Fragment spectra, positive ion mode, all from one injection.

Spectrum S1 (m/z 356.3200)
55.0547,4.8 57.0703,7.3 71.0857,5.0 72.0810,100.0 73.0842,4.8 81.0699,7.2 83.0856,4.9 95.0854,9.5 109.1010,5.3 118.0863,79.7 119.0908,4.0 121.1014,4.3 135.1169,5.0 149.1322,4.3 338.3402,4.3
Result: By mass alone: 118.0863 C5H12NO2+, 109.1010 C8H13+, 95.0854 C7H11+, 81.0699 C6H9+, 72.0810 C4H10N+, 71.0857 C5H11+, 57.0703 C4H9+. Elutes at 5.7 min.

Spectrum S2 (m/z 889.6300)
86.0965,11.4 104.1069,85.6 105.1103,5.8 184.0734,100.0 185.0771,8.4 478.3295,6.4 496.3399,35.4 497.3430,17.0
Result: Tentative composition C48H91NO11P+. What was isolated is the M+1 isotope of that ion. Estimated probability 0.64. Elutes at 5.2 min.

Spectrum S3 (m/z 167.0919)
59.0607,10.3[C2H7N2+ loss of C5H4N2O] 83.0605,10.0[C4H7N2+ loss of C3H4N2O] 84.0808,5.4[C5H10N+ loss of C2HN3O] 85.0760,5.6[C4H9N2+ loss of C3H2N2O] 97.0770,4.5[C5H9N2+ loss of C2H2N2O] 98.0713,4.6[C4H8N3+ loss of C3H3NO] 109.0761,16.0[C6H9N2+ loss of CH2N2O] 110.0714,4.8[C5H8N3+ loss of C2H3NO] 111.0918,12.4[C6H11N2+ loss of CN2O] 117.9595,5.1 120.0808,8.4 122.0714,7.0[C6H8N3+ loss of CH3NO] 124.0871,27.5[C6H10N3+ loss of HNCO] 125.0822,100.0[C5H9N4+ loss of C2H2O] 126.0864,5.0 126.1026,4.8 150.1025,10.7 167.0950,13.7
Result: Likely formula C7H10N4O ([M+H]+, ion C7H11N4O+). Likely class: Organonitrogen compounds. Estimated probability 0.88. Elutes at 5.7 min.
Ranked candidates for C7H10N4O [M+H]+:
CC(=O)Nc1nc(C)nc(C)n1 (in silico) (9%)
CC(=O)Nc1nnc(C)c(C)n1 (in silico) (5%)
N-(4-amino-2-methylpyrimidin-5-yl)acetamide, CC(=O)Nc1cnc(C)nc1N (4%)
not listed (82%)

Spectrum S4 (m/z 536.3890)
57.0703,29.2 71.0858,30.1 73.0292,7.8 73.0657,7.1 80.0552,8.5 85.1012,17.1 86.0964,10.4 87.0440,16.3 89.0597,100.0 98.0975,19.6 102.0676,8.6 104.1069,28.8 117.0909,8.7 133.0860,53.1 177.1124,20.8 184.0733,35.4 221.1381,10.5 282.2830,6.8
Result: By mass alone: 104.1069 C5H14NO+, 98.0975 C6H12N+, 89.0597 C4H9O2+, 87.0440 C4H7O2+, 86.0964 C5H12N+, 85.1012 C6H13+, 73.0657 C4H9O+, 73.0292 C3H5O2+, 71.0858 C5H11+, 57.0703 C4H9+. Possible markers: 104.1069 (choline), 89.0597 (polyethylene glycol unit). Elutes at 5.5 min.

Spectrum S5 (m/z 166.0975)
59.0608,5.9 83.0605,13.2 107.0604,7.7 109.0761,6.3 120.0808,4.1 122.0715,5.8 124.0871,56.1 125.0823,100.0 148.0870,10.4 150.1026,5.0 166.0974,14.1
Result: Likely formula C8H11N3O ([M+H]+, ion C8H12N3O+). Elutes at 7.7 min.

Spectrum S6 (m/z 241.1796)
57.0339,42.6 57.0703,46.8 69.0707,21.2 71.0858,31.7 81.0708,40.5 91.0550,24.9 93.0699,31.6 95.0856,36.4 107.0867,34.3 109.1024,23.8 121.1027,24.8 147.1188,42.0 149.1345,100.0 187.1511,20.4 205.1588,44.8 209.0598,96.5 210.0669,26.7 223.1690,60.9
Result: Likely formula C14H24O3 ([M+H]+, ion C14H25O3+). Elutes at 4.6 min.

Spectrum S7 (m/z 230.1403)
82.0659,2.1[C5H8N+ loss of C7H8N4] 107.0605,2.6[C6H7N2+ loss of C6H9N3] 118.9510,1.7 121.9731,3.8 124.0871,8.2[C6H10N3+ loss of C6H6N2] 130.9668,4.1 132.9664,1.9 148.0870,11.9[C8H10N3+ loss of C4H6N2] 149.0727,1.7 149.0842,1.7 155.9766,2.0 165.9651,2.6 167.9646,1.7 184.8922,2.1 189.1137,6.1[C10H13N4+ loss of C2H3N] 190.1001,1.9 213.1143,2.4[C12H13N4+ loss of NH3] 230.1400,100.0[C12H16N5+ precursor]
Result: Ion formula C12H16N5+; adduct and structure open. A better scan would help confirm this. Estimated probability 0.91. Elutes at 7.8 min.

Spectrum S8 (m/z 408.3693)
57.0703,25.3[C4H9+] 69.0706,4.3[C5H9+] 71.0858,23.7[C5H11+] 83.0862,4.8[C6H11+] 85.1020,12.1[C6H13+] 87.0445,4.2[C4H7O2+] 89.0597,100.0 95.0863,4.4[C7H11+] 107.0715,10.0 109.1025,10.3 126.0234,12.0 133.0859,45.7 151.0974,4.4[C6H15O4+] 177.1146,9.4 195.1230,65.3[C8H19O5+] 355.2684,4.4 357.2781,15.7 391.3414,15.4[C22H47O5+ loss of NH3]
Result: Tentatively 2-[2-[2-(2-tetradecoxyethoxy)ethoxy]ethoxy]ethanol, CCCCCCCCCCCCCCOCCOCCOCCOCCO or a related isomer (C22H46O5, [M+NH4]+). Estimated probability 0.60. Elutes at 5.8 min.
Ranked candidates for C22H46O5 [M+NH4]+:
2-[2-[2-(2-tetradecoxyethoxy)ethoxy]ethoxy]ethanol, CCCCCCCCCCCCCCOCCOCCOCCOCCO (60%)
not listed (40%)

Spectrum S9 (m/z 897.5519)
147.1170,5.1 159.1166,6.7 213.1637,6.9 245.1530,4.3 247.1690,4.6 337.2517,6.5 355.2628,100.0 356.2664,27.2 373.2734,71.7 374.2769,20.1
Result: By mass alone: 159.1166 C12H15+, 147.1170 C11H15+. Elutes at 3.7 min.

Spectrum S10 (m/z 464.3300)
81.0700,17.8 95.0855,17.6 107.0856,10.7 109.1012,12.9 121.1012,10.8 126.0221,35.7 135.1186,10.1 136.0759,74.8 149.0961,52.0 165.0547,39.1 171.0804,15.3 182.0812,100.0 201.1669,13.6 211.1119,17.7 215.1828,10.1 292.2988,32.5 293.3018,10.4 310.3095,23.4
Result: By mass alone: 121.1012 C9H13+, 109.1012 C8H13+, 107.0856 C8H11+, 95.0855 C7H11+, 81.0700 C6H9+. Elutes at 5.3 min.

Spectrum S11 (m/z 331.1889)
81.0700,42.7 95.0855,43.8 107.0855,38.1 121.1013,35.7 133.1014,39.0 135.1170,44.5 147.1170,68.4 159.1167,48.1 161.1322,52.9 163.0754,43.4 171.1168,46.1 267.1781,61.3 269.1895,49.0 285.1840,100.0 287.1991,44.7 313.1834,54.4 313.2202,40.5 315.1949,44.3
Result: Mass differences fit CO2 to 287.1991, CH2O2 to 285.1840. By mass alone: 171.1168 C13H15+, 161.1322 C12H17+, 159.1167 C12H15+, 147.1170 C11H15+, 135.1170 C10H15+, 133.1014 C10H13+, 121.1013 C9H13+, 107.0855 C8H11+, 95.0855 C7H11+, 81.0700 C6H9+. Elutes at 3.7 min.

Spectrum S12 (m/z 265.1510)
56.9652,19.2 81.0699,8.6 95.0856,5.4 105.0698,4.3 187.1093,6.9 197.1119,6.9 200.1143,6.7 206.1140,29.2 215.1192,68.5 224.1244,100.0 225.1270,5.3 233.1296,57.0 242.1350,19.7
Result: By mass alone: 95.0856 C7H11+, 81.0699 C6H9+. Elutes at 4.0 min.

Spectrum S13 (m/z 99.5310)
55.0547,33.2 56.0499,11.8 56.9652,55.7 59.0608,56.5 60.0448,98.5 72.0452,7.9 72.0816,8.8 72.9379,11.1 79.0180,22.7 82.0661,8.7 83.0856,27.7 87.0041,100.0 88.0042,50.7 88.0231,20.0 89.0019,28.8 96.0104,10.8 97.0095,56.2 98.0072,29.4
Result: Not annotated. Elutes at 3.8 min.

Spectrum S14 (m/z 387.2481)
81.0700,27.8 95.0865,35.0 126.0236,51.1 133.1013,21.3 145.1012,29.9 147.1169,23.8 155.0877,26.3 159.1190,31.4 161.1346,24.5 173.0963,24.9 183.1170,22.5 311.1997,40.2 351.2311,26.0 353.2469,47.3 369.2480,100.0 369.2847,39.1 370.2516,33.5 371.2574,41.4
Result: By mass alone: 147.1169 C11H15+, 145.1012 C11H13+, 133.1013 C10H13+, 95.0865 C7H11+, 81.0700 C6H9+. Elutes at 4.8 min.

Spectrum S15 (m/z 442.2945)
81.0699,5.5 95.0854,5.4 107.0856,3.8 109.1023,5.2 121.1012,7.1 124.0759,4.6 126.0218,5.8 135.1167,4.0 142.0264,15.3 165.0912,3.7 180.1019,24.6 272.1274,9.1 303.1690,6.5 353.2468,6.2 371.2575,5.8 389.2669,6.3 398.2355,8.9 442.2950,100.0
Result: By mass alone: 135.1167 C10H15+, 121.1012 C9H13+, 107.0856 C8H11+, 95.0854 C7H11+, 81.0699 C6H9+. Tentative formulas, best first: C27H40NO4+ (76% of fragment height). Elutes at 3.9 min.

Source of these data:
Species: Mus musculus
Mass spectrometer: Q Exactive
Treatment: air (control)
Genotype: Ldlr knockout
Method: RPLC positive mode Q Exactive
Time: age 12.5 weeks
Health: healthy
Medium: high-fat diet
Material: feces
Study: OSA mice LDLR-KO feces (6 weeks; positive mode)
